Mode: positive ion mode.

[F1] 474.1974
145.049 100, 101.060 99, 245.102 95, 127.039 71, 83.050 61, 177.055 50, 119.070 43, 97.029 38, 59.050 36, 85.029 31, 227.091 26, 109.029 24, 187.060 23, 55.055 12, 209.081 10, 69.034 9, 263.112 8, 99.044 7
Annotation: Tentative composition C21H32NO11+. Retention time: 4.6 min.
Peak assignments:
55.055 = C4H7+
59.050 = C3H7O+
69.034 = C4H5O+
83.050 = C5H7O+
85.029 = C4H5O2+
97.029 = C5H5O2+
99.044 = C5H7O2+
101.060 = C5H9O2+
109.029 = C6H5O2+
119.070 = C5H11O3+
127.039 = C6H7O3+
145.049 = C6H9O4+
177.055 = C10H9O3+
187.060 = C8H11O5+
209.081 = C11H13O4+
227.091 = C11H15O5+
245.102 = C11H17O6+
263.112 = C11H19O7+

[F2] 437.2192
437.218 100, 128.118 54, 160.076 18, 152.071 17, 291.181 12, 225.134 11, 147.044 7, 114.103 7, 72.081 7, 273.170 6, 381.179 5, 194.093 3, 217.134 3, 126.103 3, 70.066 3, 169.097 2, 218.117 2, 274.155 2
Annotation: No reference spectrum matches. No formula scored well. Small ions: 152.071 C8H10NO2+, 128.118 C6H14N3+, 126.103 C6H12N3+, 114.103 C5H12N3+. Retention time: 4.5 min.

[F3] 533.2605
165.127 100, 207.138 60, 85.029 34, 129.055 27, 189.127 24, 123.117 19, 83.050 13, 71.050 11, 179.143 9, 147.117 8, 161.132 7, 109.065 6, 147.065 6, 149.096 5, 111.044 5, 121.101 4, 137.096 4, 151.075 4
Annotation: Tentative composition C25H41O12+. A better scan would help confirm this. Retention time: 4.5 min.
Peak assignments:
71.050 = C4H7O+
83.050 = C5H7O+
85.029 = C4H5O2+
109.065 = C7H9O+
111.044 = C6H7O2+
121.101 = C9H13+
123.117 = C9H15+
129.055 = C6H9O3+
137.096 = C9H13O+
147.065 = C6H11O4+
147.117 = C11H15+
149.096 = C10H13O+
151.075 = C9H11O2+
161.132 = C12H17+
165.127 = C11H17O+
179.143 = C12H19O+
189.127 = C13H17O+
207.138 = C13H19O2+

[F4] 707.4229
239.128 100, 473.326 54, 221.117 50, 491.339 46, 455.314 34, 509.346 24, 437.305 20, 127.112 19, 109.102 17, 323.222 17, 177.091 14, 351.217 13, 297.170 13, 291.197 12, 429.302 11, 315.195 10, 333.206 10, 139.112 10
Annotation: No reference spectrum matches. No formula scored well. Small ions: 139.112 C9H15O+, 127.112 C8H15O+, 109.102 C8H13+. Retention time: 4.8 min.

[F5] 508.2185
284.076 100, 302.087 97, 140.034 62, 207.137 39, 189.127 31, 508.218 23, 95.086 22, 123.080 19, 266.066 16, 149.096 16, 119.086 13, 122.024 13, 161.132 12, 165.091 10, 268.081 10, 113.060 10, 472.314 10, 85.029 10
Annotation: Tentative composition C25H34NO10+. A better scan would help confirm this. Retention time: 4.6 min.
Peak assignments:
85.029 = C4H5O2+
95.086 = C7H11+
113.060 = C6H9O2+
119.086 = C9H11+
123.080 = C8H11O+
149.096 = C10H13O+
161.132 = C12H17+
165.091 = C10H13O2+
189.127 = C13H17O+
207.137 = C13H19O2+
266.066 = C12H12NO6+
268.081 = C12H14NO6+
284.076 = C12H14NO7+
302.087 = C12H16NO8+
508.218 = precursor

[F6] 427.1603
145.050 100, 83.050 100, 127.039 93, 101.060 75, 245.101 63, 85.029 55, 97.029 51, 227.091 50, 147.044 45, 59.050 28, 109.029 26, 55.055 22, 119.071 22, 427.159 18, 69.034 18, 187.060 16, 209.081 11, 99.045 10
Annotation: Tentative composition C20H27O10+. Retention time: 4.6 min.
Peak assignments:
55.055 = C4H7+
59.050 = C3H7O+
69.034 = C4H5O+
83.050 = C5H7O+
85.029 = C4H5O2+
97.029 = C5H5O2+
99.045 = C5H7O2+
101.060 = C5H9O2+
109.029 = C6H5O2+
119.071 = C5H11O3+
127.039 = C6H7O3+
145.050 = C6H9O4+
147.044 = C9H7O2+
187.060 = C8H11O5+
209.081 = C11H13O4+
227.091 = C11H15O5+
245.101 = C11H17O6+
427.159 = precursor

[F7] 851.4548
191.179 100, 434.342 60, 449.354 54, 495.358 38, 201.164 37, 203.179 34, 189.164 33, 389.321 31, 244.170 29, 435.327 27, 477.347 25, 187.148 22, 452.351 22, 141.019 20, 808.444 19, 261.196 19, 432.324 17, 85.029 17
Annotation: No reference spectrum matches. No formula scored well. Small ions: 141.019 C6H5O4+. Retention time: 4.8 min.

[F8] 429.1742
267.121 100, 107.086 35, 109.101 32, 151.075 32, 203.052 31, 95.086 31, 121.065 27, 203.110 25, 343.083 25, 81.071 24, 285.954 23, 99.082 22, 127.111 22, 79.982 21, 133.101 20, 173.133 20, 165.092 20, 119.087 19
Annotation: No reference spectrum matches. No formula scored well. Losses from the precursor: C6H10O5 to 267.121. Small ions: 133.101 C10H13+, 127.111 C8H15O+, 109.101 C8H13+. Retention time: 4.6 min.

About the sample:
Source: Praecereus saxicola
Instrument: Orbitrap Fusion
Material: leaf
Setting: botanical garden, adult live plants
Project: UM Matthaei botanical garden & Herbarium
